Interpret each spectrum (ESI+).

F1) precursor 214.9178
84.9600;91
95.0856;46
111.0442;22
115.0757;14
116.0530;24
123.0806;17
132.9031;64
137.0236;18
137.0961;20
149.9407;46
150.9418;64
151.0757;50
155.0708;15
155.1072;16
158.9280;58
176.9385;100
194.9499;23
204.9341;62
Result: Likely inorganic or metal-containing ion. Confidence 0.80. It comes off at 797 s.

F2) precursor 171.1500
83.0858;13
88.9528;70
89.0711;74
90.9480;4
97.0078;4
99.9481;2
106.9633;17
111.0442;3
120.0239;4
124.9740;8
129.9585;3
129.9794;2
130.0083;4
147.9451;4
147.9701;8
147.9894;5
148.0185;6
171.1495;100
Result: Ion C9H19N2O+, likely [M+H]+ of C9H18N2O; structure open. It comes off at 797 s.

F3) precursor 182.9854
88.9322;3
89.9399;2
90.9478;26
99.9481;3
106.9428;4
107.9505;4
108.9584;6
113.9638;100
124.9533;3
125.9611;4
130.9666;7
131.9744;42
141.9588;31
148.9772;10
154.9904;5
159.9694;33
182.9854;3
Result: Probably not a sample metabolite as such: iron adduct ion, FeC5H7N2O2+. Confidence 0.91. It comes off at 797 s.

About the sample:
Source given for the study: environmental samples
Mass spectrometer: Q Exactive
Study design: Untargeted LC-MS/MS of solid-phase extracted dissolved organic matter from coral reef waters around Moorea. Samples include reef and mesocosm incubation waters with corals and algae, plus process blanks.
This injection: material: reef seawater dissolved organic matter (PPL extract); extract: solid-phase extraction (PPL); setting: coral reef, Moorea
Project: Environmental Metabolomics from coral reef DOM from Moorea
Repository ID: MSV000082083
